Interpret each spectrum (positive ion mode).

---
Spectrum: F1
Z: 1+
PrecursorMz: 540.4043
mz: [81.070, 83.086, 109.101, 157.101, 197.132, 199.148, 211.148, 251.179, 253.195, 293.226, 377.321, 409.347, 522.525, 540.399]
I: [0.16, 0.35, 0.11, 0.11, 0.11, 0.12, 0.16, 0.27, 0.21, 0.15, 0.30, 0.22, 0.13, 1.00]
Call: Ranked ion formulas (unconfirmed): C34H54NO4+ 0.77. If C34H54NO4+: main product ions: 409.347 C29H45O+, 377.321 C28H41+, 293.226 C22H29+, 253.195 C19H25+, 251.179 C19H23+, 211.148 C16H19+, 199.148 C15H19+, 197.132 C15H17+, 157.101 C12H13+, 109.101 C8H13+, 83.086 C6H11+, 81.070 C6H9+. Observed at 13.0 min.

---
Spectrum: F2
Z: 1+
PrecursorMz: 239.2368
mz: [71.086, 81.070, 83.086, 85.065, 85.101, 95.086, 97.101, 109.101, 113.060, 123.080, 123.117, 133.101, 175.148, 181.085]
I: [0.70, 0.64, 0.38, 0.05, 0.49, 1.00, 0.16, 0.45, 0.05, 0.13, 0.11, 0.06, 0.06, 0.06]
label: ["C5H11+", "C6H9+", "C6H11+", "C5H9O+", "C6H13+", "C7H11+", "C7H13+", "C8H13+", null, null, "C9H15+", null, null, null]
Call: Tentatively Palmitic acid, CCCCCCCCCCCCCCCC(=O)O or a related isomer (C16H32O2, [M+H-H2O]+). (p = 0.62). Observed at 12.8 min.
Candidates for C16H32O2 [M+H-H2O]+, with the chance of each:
  Palmitic acid, CCCCCCCCCCCCCCCC(=O)O, p=0.62
  none of these, p=0.38

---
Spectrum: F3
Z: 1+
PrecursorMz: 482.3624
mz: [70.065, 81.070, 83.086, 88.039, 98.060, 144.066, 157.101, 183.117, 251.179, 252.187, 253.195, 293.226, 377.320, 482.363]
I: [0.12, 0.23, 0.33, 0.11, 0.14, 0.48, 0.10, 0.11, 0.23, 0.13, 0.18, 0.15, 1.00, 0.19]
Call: Ranked ion formulas (unconfirmed): C31H48NO3+ 0.84. If C31H48NO3+: assigned ions: 377.320 C28H41+, 293.226 C22H29+, 253.195 C19H25+, 251.179 C19H23+, 183.117 C14H15+, 157.101 C12H13+, 144.066 C6H10NO3+, 98.060 C5H8NO+, 88.039 C3H6NO2+, 83.086 C6H11+, 81.070 C6H9+, 70.065 C4H8N+. Observed at 12.7 min.

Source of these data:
Organism or sample type: Solanum lycopersicum
Mass spectrometer: Q Exactive
Study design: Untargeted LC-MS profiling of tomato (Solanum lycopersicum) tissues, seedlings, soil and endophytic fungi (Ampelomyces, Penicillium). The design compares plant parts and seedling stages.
Time: 2 days post planting
Extract: methanol-water (1:1)
Material: Seedling
Method: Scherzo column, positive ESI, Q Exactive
Data set: Tomato Endophyte Positive Mode
